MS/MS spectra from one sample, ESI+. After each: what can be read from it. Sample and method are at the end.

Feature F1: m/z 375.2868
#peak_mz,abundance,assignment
357.2754,100,C24H37O2+ loss of H2O
247.1626,29,
175.1469,24,C13H19+
161.1319,22,C12H17+
358.2839,21,C24H38O2+•
119.0847,20,C9H11+
359.2786,14,
339.2685,13,C24H35O+ loss of 2 H2O
135.1141,11,
176.1544,11,C13H20+•
235.1642,11,
147.1168,10,C11H15+
93.0695,9,C7H9+
175.1140,9,
183.1240,9,
313.8467,9,
323.9513,9,
314.1044,9,
Annotation: Ion formula probably C24H39O3+. Class: Steroids and steroid derivatives. Confidence 0.69. Retention 3.7 min.

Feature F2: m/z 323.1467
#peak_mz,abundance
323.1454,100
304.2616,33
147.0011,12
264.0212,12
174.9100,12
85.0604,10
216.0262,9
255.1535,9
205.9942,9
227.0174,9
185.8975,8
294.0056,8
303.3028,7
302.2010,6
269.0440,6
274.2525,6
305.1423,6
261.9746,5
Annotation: Ion formula probably C15H24NaO6+. Another ion of the same compound would help confirm this. Retention 3.7 min.

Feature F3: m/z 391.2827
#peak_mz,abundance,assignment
373.2721,100,C24H37O3+ loss of H2O
374.2755,33,
157.1014,21,C12H13+
143.0938,14,
160.1208,12,
325.8306,11,
212.9252,11,
241.0127,11,
230.0467,11,
360.9835,11,
389.2376,11,
173.1324,10,C13H17+
90.9478,10,
195.1331,10,
203.0250,10,
280.9258,10,
119.0807,9,
121.0983,9,
Annotation: Ion formula probably C24H39O4+. Confidence 0.58. Retention 3.9 min.

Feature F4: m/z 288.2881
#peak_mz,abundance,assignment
270.2793,100,C17H36NO+ loss of H2O
288.2893,49,C17H38NO2+ precursor
240.2694,25,C16H34N+ loss of CH4O2
271.2851,17,
252.2638,16,
270.3125,15,
84.0847,11,
83.0824,11,
156.9002,11,
215.0927,10,
158.0459,9,
151.1252,9,
116.0697,9,
209.0611,9,
253.2663,9,
246.9985,8,
269.7013,8,
82.9426,7,
Annotation: Ion formula probably C17H38NO2+. Confidence 0.84. Retention 4.0 min.

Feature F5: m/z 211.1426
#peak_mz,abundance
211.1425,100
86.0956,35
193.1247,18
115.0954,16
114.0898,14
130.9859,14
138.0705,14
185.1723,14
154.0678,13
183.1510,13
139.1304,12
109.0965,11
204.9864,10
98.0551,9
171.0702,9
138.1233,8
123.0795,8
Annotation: [M+H]+ of C11H18N2O2; a weak lead is Cyclo(proline-leucine), CC(C)CC1NC(=O)C2CCCN2C1=O or something close to it. Retention 4.0 min.

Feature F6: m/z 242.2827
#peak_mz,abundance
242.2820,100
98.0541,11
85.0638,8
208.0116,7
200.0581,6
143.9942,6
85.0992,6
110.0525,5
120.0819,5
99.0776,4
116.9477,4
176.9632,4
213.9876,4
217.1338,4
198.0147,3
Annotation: Ion formula C16H36N+; adduct and structure open. This scan alone may not settle the call. Retention 4.5 min.

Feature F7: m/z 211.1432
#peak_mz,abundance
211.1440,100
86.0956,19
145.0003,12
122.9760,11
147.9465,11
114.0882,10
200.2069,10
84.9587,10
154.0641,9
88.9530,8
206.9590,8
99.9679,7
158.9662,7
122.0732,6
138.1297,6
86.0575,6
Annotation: Ion formula C11H19N2O2+; adduct and structure open. This scan alone may not settle the call. Retention 4.6 min.

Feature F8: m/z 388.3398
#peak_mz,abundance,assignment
283.2624,100,C18H35O2+
388.3404,93,C22H46NO4+ precursor
132.1007,37,C6H14NO2+
228.0181,16,
280.1239,15,
324.1640,14,
206.9833,13,
155.0208,12,
130.0466,12,
148.1146,12,
279.1399,11,
345.1908,10,
363.9948,10,
86.0938,9,
99.9980,9,
176.9679,9,
358.9488,9,
283.9854,9,
Annotation: Ion formula probably C22H46NO4+. This scan alone may not settle the call. Confidence 0.73. Retention 4.7 min.

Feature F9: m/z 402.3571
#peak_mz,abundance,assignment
283.2628,100,C18H35O2+
402.3566,72,C23H48NO4+ precursor
284.2632,13,
285.2664,2,
81.0679,1,
Annotation: [M]+ of C23H48NO4; probably 2-hexadecanoyloxyethyl-bis(2-hydroxyethyl)-methylazanium, CCCCCCCCCCCCCCCC(=O)OCC[N+](C)(CCO)CCO or a near isomer. Confidence 0.70. Retention 4.8 min.
Possible structures (probability): 2-hexadecanoyloxyethyl-bis(2-hydroxyethyl)-methylazanium, CCCCCCCCCCCCCCCC(=O)OCC[N+](C)(CCO)CCO as [M]+, p=0.70 | 2-[2-[2-(methylamino)ethoxy]ethoxy]ethyl hexadecanoate, CCCCCCCCCCCCCCCC(=O)OCCOCCOCCNC as [M+H]+, p=0.03 | other, p=0.27

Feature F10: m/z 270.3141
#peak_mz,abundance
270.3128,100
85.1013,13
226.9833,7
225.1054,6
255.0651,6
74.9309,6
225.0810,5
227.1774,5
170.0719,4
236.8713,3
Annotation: Ion formula probably C18H40N+. Retention 5.2 min.

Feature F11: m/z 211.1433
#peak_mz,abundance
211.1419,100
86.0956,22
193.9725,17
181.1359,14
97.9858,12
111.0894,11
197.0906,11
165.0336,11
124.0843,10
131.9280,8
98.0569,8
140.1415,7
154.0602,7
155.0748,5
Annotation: Ion formula C11H19N2O2+; adduct and structure open. This scan alone may not settle the call. Retention 5.9 min.

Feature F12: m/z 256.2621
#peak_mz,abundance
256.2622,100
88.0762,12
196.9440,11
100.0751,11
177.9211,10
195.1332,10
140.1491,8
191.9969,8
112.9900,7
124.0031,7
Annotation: Ion formula C16H34NO+; adduct and structure open. This scan alone may not settle the call. Retention 6.1 min.

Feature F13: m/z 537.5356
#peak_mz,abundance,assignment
282.2792,100,C18H36NO+
299.3018,32,
283.2814,27,
281.2917,24,
537.5336,22,C34H69N2O2+ precursor
300.3088,8,
284.2849,5,
310.3122,3,
109.1033,3,
282.2154,2,
155.1084,2,
184.8359,2,
386.9790,2,
213.0895,2,
225.1906,2,
519.5173,2,
224.2123,2,
260.1664,2,
Annotation: [M+H]+ of C34H68N2O2; a weak lead is N-[2-(hexadecanoylamino)ethyl]hexadecanamide, CCCCCCCCCCCCCCCC(=O)NCCNC(=O)CCCCCCCCCCCCCCC or something close to it. Class: Fatty Acyls. This scan alone may not settle the call. Confidence 0.63. Retention 7.4 min.
Possible structures for C34H68N2O2 [M+H]+ (probability): N-[2-(hexadecanoylamino)ethyl]hexadecanamide, CCCCCCCCCCCCCCCC(=O)NCCNC(=O)CCCCCCCCCCCCCCC, p=0.63 | other, p=0.37

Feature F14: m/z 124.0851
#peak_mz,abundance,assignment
124.0848,100,C4H11N3Na+ precursor
83.0586,6,C2H8N2Na+ loss of C2H3N
96.0532,4,
115.9627,2,
84.0578,2,
107.0596,2,
Annotation: Ion formula probably C4H11N3Na+. This scan alone may not settle the call. Confidence 0.63. Retention 8.3 min.

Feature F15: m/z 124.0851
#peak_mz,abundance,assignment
124.0851,100,C4H11N3Na+ precursor
83.0567,2,C2H8N2Na+ loss of C2H3N
107.0582,1,C4H8N2Na+ loss of NH3
122.0670,1,
82.0601,1,
Annotation: Ion formula probably C4H11N3Na+. Confidence 0.51. Retention 9.1 min.

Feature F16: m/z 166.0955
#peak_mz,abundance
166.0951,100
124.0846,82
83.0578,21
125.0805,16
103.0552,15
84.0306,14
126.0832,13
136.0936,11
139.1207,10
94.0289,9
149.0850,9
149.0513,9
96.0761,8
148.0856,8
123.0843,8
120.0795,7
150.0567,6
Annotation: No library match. Formula: undetermined. Losses from the precursor: H2O to 148.0856, C2H2O to 124.0846. Retention 9.2 min.

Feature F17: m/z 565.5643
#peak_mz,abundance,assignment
282.2775,100,C18H36NO+
310.3074,91,C20H40NO+
565.5657,66,C36H73N2O2+ precursor
299.3022,38,
327.3368,35,C20H43N2O+
190.9017,29,
309.3314,23,
311.3112,20,
281.2933,17,C18H37N2+
328.3371,15,
283.2820,14,
286.9128,8,
293.1391,8,
353.1519,8,
184.8858,8,
268.2656,7,
335.2112,7,
524.6921,7,
Annotation: [M+H]+ of C36H72N2O2; probably N-[2-(hexadecanoylamino)ethyl]octadecanamide, CCCCCCCCCCCCCCCCCC(=O)NCCNC(=O)CCCCCCCCCCCCCCC or a near isomer. Class: Fatty Acyls. This scan alone may not settle the call. Confidence 0.72. Retention 9.5 min.
Possible structures for C36H72N2O2 [M+H]+ (probability): N-[2-(hexadecanoylamino)ethyl]octadecanamide, CCCCCCCCCCCCCCCCCC(=O)NCCNC(=O)CCCCCCCCCCCCCCC, p=0.72 | other, p=0.28

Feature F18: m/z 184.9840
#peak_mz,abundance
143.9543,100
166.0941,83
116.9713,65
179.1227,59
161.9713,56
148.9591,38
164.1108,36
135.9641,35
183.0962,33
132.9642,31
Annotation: Likely inorganic or metal-containing ion. This scan alone may not settle the call. Confidence 0.70. Retention 9.6 min.

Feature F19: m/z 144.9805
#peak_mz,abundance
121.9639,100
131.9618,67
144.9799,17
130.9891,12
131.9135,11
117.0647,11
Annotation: Ion formula probably C2H7ClO3P+. This scan alone may not settle the call. Much of the strong signal is not assigned to this ion. Retention 9.7 min.

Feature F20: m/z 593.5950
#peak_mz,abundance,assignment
310.3087,100,C20H40NO+
593.5955,39,C38H77N2O2+ precursor
327.3364,32,C20H43N2O+
311.3149,29,
309.3270,18,C20H41N2+
328.3384,10,
338.3376,4,
468.1913,3,
433.0134,3,
587.5451,3,
310.2492,3,
192.1861,2,
395.1979,2,
550.9670,2,
414.1559,2,
507.2748,2,
196.1698,2,
456.0396,2,
Annotation: [M+H]+ of C38H76N2O2; a weak lead is CCCCCCCCCCCCCCCCCC(=O)NCCNC(=O)CCCCCCCCCCCCCCCCC or something close to it. Class: Fatty Acyls. This scan alone may not settle the call. Confidence 0.61. Retention 9.8 min.
Possible structures for C38H76N2O2 [M+H]+ (probability): CCCCCCCCCCCCCCCCCC(=O)NCCNC(=O)CCCCCCCCCCCCCCCCC, p=0.61 | other, p=0.39

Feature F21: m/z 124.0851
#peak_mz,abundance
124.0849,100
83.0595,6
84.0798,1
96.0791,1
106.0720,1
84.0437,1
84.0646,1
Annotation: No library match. Formula: undetermined. Retention 9.8 min.

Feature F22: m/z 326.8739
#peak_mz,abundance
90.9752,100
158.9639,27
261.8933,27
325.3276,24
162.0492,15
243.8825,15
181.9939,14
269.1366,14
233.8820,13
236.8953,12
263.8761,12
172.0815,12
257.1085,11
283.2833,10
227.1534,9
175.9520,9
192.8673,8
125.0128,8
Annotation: Probably not a sample metabolite as such: salt cluster ion, C2H4O4Cl2F3Na3K+. This scan alone may not settle the call. Confidence 0.88. Retention 9.8 min.

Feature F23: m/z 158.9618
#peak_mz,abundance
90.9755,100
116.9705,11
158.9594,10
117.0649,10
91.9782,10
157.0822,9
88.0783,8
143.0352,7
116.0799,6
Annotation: Likely inorganic or metal-containing ion. This scan alone may not settle the call. Confidence 0.53. Retention 9.8 min.

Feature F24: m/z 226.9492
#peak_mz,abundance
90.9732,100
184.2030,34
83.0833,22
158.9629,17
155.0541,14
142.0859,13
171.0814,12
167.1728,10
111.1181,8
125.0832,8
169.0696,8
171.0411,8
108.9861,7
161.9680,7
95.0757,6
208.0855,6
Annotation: Ion formula probably C5H7O4S3+. This scan alone may not settle the call. Much of the strong signal is not assigned to this ion. Retention 9.9 min.

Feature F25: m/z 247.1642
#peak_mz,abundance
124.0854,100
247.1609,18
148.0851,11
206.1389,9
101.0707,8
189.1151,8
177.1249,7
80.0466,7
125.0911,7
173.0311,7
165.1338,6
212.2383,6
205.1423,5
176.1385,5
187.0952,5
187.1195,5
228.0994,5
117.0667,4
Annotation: Ion formula probably C11H23N2O4+. This scan alone may not settle the call. Retention 10.0 min.

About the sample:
Species named by the depositors: Homo sapiens
Acquired on: maXis
Sample: medium: brain heart infusion broth; method: C18 reverse phase, positive ESI, maXis Impact HD; strain: Bifidobacterium breve HPH0326; setting: anaerobic; extract: SPE, 100% methanol elution; material: culture supernatant
Title: HMP cultures full set
Keywords: bacteria, cultures, gut
